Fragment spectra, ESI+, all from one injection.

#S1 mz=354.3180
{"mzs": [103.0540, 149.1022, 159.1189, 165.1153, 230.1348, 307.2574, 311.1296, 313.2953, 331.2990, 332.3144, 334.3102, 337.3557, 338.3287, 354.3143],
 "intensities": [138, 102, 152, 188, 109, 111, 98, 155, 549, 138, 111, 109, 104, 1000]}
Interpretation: Mass differences fit HF to 334.3102. Low-mass fragments fit 103.0540 C8H7+. Observed at 8.2 min.

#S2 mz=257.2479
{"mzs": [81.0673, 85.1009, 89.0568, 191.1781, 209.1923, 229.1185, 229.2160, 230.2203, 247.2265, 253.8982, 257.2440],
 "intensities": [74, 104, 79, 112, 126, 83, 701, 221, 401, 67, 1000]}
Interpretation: Mass differences fit C2H4 to 229.2160. Low-mass fragments fit 85.1009 C6H13+. Observed at 8.3 min.

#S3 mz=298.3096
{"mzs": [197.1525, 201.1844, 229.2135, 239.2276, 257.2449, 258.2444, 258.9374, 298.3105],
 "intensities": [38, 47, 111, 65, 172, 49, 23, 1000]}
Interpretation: Best ion formula, uncertain: C19H40NO+. Observed at 8.3 min.

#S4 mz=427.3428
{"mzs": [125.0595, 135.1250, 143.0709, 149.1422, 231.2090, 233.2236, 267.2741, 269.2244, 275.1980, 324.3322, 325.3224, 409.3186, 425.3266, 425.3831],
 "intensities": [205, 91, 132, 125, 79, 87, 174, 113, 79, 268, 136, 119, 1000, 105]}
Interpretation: Best ion formula, uncertain: C25H47O5+. This scan alone may not settle the call. Observed at 8.3 min.

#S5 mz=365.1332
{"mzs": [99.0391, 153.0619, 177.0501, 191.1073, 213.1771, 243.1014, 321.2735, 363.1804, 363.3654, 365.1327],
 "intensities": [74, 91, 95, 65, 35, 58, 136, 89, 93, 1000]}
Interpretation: Best ion formula, uncertain: C20H22NaO5+. This scan alone may not settle the call. Observed at 8.3 min.

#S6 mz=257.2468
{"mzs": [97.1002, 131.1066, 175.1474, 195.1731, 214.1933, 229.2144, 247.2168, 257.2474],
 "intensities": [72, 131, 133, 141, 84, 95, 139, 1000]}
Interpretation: Tentatively Ethyl myristate, CCCCCCCCCCCCCC(=O)OCC or a related isomer (C16H32O2, [M+H]+). (p = 0.57). Observed at 8.3 min.
Annotated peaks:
- 97.1002 C7H13+
- 131.1066 C7H15O2+
- 195.1731 C13H23O+ (loss of C3H10O)
- 229.2144 C14H29O2+ (loss of C2H4)
- 257.2474 C16H33O2+ (precursor)
Candidates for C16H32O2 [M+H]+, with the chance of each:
- nonyl heptanoate, CCCCCCCCCOC(=O)CCCCCC 0.20
- 7-methyloctyl heptanoate, CCCCCCC(=O)OCCCCCCC(C)C 0.09
- nonyl 5-methylhexanoate, CCCCCCCCCOC(=O)CCCC(C)C 0.06
- Ethyl myristate, CCCCCCCCCCCCCC(=O)OCC 0.06
- other 0.59

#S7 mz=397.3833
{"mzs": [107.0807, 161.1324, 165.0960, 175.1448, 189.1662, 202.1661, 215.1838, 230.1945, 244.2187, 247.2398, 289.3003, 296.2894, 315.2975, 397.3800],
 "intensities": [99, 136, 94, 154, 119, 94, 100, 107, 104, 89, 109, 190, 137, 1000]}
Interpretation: Best ion formula, uncertain: C29H49+. This scan alone may not settle the call. Observed at 8.3 min.

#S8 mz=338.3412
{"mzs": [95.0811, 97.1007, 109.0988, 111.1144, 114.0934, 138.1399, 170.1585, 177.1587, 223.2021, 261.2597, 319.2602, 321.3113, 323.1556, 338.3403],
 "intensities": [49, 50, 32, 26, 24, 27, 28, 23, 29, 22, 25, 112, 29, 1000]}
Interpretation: The ion is C22H44NO+. Observed at 8.4 min.

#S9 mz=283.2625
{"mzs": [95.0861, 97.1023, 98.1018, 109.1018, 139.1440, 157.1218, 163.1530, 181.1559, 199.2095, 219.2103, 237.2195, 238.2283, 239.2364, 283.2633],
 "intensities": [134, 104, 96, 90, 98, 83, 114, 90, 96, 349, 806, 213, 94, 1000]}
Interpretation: Tentatively the lipid FA 16:1 ethyl ester (C18H34O2, [M+H]+). (p = 0.58). Observed at 8.4 min.
Annotated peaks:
- 95.0861 C7H11+
- 97.1023 C7H13+
- 109.1018 C8H13+
- 157.1218 C9H17O2+
- 219.2103 C16H27+ (loss of C2H8O2)
- 237.2195 C16H29O+ (loss of C2H6O)
- 239.2364 C16H31O+ (loss of C2H4O)
- 283.2633 C18H35O2+ (precursor)

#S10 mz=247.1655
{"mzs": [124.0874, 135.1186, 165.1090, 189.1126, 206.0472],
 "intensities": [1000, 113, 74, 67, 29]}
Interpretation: Best ion formula, uncertain: C12H19N6+. (p = 0.74). Observed at 8.4 min.
Annotated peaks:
- 124.0874 C6H10N3+
- 189.1126 C10H13N4+ (loss of C2H6N2)

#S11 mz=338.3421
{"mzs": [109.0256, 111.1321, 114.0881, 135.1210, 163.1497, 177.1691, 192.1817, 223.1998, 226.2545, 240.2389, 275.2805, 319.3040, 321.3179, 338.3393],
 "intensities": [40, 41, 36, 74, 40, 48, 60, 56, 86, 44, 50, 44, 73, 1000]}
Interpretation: The ion is C22H44NO+. Observed at 8.5 min.

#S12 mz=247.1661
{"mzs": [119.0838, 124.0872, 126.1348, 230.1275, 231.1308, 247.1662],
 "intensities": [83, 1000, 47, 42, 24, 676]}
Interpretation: Best ion formula, uncertain: C12H19N6+. (p = 0.51). Observed at 8.5 min.
Annotated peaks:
- 124.0872 C6H10N3+
- 247.1662 C12H19N6+ (precursor)

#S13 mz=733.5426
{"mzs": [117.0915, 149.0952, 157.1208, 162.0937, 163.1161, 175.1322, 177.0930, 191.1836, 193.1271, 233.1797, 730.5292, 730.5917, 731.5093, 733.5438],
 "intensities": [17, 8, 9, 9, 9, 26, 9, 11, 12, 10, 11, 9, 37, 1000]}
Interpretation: Best ion formula, uncertain: C38H78NaO11+. This ion alone may not settle the call. Observed at 8.5 min.

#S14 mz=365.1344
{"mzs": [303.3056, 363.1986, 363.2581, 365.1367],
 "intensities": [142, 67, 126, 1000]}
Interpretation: Best ion formula, uncertain: C20H22NaO5+. This ion alone may not settle the call. Observed at 8.5 min.

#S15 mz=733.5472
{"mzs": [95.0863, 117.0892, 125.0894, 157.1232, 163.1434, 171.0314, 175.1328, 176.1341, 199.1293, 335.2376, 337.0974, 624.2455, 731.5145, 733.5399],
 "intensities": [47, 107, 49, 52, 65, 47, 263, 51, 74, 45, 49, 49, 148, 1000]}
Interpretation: Best ion formula, uncertain: C38H78NaO11+. This ion alone may not settle the call. Observed at 8.5 min.

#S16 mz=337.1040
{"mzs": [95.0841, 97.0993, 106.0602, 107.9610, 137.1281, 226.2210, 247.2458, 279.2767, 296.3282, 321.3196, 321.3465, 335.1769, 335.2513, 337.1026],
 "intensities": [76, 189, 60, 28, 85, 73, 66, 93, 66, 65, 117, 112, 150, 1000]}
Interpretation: Best ion formula, uncertain: C18H18NaO5+. This scan alone may not settle the call. Observed at 8.5 min.

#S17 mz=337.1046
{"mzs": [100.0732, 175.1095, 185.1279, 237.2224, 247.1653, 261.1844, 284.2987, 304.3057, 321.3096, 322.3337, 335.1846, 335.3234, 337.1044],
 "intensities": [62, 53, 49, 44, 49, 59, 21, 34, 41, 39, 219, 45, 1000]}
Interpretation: Best ion formula, uncertain: C18H18NaO5+. This scan alone may not settle the call. Observed at 8.5 min.

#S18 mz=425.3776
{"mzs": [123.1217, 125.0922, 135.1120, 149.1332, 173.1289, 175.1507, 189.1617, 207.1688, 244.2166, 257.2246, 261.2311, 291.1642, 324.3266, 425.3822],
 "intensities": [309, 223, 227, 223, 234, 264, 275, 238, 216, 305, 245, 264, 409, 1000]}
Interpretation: Low-mass fragments fit 149.1332 C11H17+, 135.1120 C5H15N2O2+. Observed at 8.6 min.

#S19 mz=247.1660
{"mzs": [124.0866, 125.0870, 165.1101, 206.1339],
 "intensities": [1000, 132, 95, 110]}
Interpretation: The ion is C12H19N6+. This scan alone may not settle the call. (p = 0.94). Observed at 8.6 min.
Annotated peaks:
- 124.0866 C6H10N3+

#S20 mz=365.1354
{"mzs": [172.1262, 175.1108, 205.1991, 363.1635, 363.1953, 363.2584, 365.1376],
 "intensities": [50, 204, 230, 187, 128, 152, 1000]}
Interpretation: The ion is C20H22NaO5+. This ion alone may not settle the call. Observed at 8.6 min.

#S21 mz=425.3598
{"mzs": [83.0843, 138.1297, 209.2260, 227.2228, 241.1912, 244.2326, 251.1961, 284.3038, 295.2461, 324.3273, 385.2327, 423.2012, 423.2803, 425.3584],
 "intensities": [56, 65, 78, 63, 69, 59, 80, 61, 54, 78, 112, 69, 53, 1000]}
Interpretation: Best ion formula, uncertain: C26H49O4+. This scan alone may not settle the call. Observed at 8.6 min.

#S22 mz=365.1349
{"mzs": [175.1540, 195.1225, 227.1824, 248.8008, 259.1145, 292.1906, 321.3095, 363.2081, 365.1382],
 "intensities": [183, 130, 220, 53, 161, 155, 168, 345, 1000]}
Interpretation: The ion is C20H22NaO5+. This ion alone may not settle the call. Observed at 8.7 min.

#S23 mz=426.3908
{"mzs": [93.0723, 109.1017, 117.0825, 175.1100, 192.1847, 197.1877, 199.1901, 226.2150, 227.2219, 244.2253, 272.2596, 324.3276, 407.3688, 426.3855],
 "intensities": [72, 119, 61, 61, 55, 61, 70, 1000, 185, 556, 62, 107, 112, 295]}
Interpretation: Best ion formula, uncertain: C26H52NO3+. This scan alone may not settle the call. (p = 0.80). Observed at 8.7 min.
Annotated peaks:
- 109.1017 C8H13+
- 175.1100 C12H15O+
- 226.2150 C14H28NO+
- 244.2253 C14H30NO2+
- 272.2596 C16H34NO2+
- 324.3276 C21H42NO+

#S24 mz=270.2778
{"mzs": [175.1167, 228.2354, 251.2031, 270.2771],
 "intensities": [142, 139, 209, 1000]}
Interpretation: Best ion formula, uncertain: C17H36NO+. Observed at 8.7 min.

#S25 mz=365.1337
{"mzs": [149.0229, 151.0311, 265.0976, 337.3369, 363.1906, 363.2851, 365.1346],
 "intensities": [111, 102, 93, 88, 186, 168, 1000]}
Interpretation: Best ion formula, uncertain: C20H22NaO5+. This ion alone may not settle the call. Observed at 8.7 min.

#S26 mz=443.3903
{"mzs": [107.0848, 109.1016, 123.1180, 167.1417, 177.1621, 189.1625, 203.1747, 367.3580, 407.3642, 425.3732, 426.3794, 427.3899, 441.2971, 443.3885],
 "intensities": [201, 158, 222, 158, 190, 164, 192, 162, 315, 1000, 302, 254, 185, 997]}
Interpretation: Best ion formula, uncertain: C30H51O2+. Observed at 8.7 min.

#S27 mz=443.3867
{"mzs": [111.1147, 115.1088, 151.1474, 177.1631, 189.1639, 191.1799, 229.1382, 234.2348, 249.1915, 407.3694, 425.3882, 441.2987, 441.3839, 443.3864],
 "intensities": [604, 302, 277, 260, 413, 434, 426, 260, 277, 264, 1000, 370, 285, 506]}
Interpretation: Best ion formula, uncertain: C30H51O2+. Much of the strong signal is not assigned to this ion. Observed at 8.8 min.

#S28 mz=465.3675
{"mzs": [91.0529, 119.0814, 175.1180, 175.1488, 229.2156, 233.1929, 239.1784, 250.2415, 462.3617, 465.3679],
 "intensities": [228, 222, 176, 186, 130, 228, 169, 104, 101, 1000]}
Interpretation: The ion is C30H50NaO2+. This ion alone may not settle the call. Observed at 8.8 min.

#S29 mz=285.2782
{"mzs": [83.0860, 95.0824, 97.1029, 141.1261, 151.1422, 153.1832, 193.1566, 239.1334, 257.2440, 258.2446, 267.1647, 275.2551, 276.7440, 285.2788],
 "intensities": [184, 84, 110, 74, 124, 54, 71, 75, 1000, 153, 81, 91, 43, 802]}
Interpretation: The ion is C18H37O2+. This scan alone may not settle the call. Much of the strong signal is not assigned to this ion. Observed at 8.8 min.

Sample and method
Organism: Homo sapiens
Mass spectrometer: maXis
Preparation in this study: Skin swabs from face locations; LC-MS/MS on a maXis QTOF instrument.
This injection: material: facial skin swab; time: day 1, 24 hours after first use; treatment: Colgate facial cleanser
Study: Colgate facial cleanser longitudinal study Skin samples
Tags: Facial cleanser, skin, temporal
Repository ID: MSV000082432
